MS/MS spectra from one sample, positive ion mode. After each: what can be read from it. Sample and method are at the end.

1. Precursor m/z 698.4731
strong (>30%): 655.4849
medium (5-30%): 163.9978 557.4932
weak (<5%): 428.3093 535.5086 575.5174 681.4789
Ion formula C36H70NNaO8P+; adduct and structure open. A better scan would help confirm this. Much of the strong signal is not assigned to this ion. Observed at 18.2 min.

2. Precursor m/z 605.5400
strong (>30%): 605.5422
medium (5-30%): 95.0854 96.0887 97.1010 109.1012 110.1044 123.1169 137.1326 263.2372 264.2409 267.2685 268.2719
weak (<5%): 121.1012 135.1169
By mass alone: 137.1326 C10H17+, 123.1169 C9H15+, 109.1012 C8H13+, 97.1010 C7H13+, 95.0854 C7H11+. Candidate ion formulas, none certain: C41H69N2O+, score 0.12. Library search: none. Observed at 17.4 min.

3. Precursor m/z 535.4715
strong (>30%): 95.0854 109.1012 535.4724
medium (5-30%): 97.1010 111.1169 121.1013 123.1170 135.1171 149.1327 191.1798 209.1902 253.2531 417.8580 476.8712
Best ion formula, uncertain: C34H63O4+. Observed at 18.1 min.

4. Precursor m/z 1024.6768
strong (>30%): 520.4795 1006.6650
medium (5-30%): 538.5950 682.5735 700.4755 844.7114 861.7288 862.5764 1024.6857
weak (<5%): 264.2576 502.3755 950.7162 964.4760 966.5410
Mass differences fit H2O to 1006.6650. Best ion formula, uncertain: C52H98NO18+. A better scan would help confirm this. Observed at 17.9 min.

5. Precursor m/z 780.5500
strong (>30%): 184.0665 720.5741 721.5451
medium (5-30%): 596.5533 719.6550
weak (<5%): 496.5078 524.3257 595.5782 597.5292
Best ion formula, uncertain: C44H79NO8P+. A better scan would help confirm this. Observed at 17.8 min.

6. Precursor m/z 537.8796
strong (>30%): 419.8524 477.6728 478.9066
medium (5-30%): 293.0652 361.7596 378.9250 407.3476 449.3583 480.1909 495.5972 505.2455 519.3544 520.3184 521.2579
Reads as inorganic or metal-containing ion. A better scan would help confirm this. Observed at 16.5 min.

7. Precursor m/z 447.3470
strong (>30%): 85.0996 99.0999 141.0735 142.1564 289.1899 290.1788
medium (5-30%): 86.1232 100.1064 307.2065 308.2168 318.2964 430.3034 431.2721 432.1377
Best ion formula, uncertain: C28H47O4+. Much of the strong signal is not assigned to this ion. Observed at 16.6 min.

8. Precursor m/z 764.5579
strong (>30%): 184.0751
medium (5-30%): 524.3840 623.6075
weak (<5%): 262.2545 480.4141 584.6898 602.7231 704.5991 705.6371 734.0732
Likely the lipid PC O-36:6 (C44H78NO7P, [M+H]+). Observed at 18.6 min.

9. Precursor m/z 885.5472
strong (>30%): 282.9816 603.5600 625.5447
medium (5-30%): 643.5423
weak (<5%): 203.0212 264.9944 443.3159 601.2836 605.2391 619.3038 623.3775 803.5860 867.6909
Best ion formula, uncertain: C45H83NaO13P+. A better scan would help confirm this. Observed at 17.4 min.

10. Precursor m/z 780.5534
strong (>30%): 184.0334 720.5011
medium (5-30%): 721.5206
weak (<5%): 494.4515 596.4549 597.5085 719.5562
Best ion formula, uncertain: C44H79NO8P+. Observed at 17.3 min.

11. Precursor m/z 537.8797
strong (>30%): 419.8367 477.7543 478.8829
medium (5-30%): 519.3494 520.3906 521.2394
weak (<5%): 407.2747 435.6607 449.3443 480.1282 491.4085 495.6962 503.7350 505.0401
Reads as inorganic or metal-containing ion. A better scan would help confirm this. Observed at 17.0 min.

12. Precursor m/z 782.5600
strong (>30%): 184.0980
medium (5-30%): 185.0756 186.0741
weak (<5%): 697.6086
Best ion formula, uncertain: C44H79NO8P+. The selected precursor is its M+2 isotope peak. Observed at 16.3 min.

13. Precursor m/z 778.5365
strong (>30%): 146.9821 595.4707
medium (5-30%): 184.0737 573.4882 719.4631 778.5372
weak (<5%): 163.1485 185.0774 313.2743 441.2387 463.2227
Mass differences fit C3H9N to 719.4631. Best ion formula, uncertain: C42H78NNaO8P+. Likely class: Glycerophospholipids. Observed at 18.1 min.

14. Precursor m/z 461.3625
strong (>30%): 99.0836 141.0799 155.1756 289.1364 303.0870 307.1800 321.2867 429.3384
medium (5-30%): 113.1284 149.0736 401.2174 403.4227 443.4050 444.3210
Ion formula C29H49O4+; adduct and structure open. A better scan would help confirm this. Much of the strong signal is not assigned to this ion. Observed at 16.5 min.

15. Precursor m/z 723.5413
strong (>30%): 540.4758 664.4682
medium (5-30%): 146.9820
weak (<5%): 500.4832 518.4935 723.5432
Mass differences fit C3H9N to 664.4682. A weak lead: SM 34:2;O2, C39H77N2O6P, [M+Na]+. Observed at 16.6 min.

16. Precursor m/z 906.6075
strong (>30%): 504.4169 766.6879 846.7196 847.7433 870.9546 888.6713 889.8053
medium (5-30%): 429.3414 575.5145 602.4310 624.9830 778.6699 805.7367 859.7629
Best ion formula, uncertain: C47H89NO13P+. This ion alone may not settle the call. Much of the strong signal is not assigned to this ion. Observed at 18.0 min.

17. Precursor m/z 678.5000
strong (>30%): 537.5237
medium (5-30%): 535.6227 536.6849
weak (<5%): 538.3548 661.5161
Best ion formula, uncertain: C44H69ClNO2+. A better scan would help confirm this. Observed at 18.2 min.

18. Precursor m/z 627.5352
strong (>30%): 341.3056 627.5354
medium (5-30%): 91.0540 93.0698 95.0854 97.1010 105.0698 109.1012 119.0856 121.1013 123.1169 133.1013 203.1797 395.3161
Fragments: 341.3056 C21H41O3+, 203.1797 C15H23+, 119.0856 C9H11+, 95.0854 C7H11+. Best ion formula, uncertain: C41H71O4+. Observed at 17.2 min.

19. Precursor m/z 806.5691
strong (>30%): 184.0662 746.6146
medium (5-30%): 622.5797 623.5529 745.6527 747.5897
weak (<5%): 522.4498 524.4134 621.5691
Ion formula C46H81NO8P+; adduct and structure open. Observed at 17.7 min.

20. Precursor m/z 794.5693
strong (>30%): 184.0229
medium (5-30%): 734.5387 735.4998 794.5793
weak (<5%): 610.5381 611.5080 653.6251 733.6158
Best ion formula, uncertain: C45H81NO8P+. A better scan would help confirm this. Observed at 18.2 min.

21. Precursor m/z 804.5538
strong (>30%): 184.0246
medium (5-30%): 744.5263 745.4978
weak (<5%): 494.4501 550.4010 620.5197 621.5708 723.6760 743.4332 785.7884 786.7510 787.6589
A weak lead: PC 38:7, C46H78NO8P, [M+H]+. Observed at 16.5 min.

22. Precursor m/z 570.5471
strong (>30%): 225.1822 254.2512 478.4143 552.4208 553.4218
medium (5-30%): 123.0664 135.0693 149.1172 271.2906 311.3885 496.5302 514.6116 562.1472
By mass alone: 149.1172 C7H17O3+, 123.0664 C5H7N4+. No formula scored well. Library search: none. Observed at 16.3 min.

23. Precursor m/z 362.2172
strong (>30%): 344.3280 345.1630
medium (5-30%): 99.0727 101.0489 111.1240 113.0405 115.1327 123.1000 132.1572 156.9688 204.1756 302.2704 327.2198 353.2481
Ion formula C17H32NO7+; adduct and structure open. A better scan would help confirm this. Observed at 16.7 min.

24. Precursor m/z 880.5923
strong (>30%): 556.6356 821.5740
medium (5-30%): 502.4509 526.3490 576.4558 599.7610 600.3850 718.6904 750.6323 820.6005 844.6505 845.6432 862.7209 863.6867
Best ion formula, uncertain: C45H87NO13P+. A better scan would help confirm this. Observed at 17.4 min.

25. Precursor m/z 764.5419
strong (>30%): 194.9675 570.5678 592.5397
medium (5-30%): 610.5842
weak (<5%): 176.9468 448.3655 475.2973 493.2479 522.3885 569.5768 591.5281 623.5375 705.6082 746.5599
Best ion formula, uncertain: C40H79NO10P+. A better scan would help confirm this. Observed at 16.2 min.

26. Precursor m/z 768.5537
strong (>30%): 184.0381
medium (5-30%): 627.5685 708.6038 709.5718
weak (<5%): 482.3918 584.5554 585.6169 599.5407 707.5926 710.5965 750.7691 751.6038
Best ion formula, uncertain: C43H79NO8P+. Observed at 18.0 min.

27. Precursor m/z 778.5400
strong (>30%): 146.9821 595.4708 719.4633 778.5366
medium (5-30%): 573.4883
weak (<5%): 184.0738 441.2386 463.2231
Best ion formula, uncertain: C42H78NNaO8P+. Likely class: Glycerophospholipids. Observed at 17.7 min.

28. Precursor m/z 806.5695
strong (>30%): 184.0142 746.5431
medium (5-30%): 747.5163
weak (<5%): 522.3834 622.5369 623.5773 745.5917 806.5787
Best ion formula, uncertain: C46H81NO8P+. A better scan would help confirm this. Observed at 18.0 min.

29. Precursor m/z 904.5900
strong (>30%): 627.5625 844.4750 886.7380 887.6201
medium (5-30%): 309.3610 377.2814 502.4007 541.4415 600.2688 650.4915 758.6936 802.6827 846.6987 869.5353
Peaks explained: 650.4915 C38H69NO5P+, 502.4007 C28H57NO4P+, 377.2814 C20H42O4P+. Best ion formula, uncertain: C47H87NO13P+. Observed at 17.1 min.

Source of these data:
Mass spectrometer: LTQ Velos ETD
Preparation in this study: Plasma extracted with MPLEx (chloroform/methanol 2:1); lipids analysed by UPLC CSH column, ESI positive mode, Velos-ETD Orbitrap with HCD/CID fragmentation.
Method: LC-MS/MS lipidomics, positive mode
Run type: pooled QC
Study: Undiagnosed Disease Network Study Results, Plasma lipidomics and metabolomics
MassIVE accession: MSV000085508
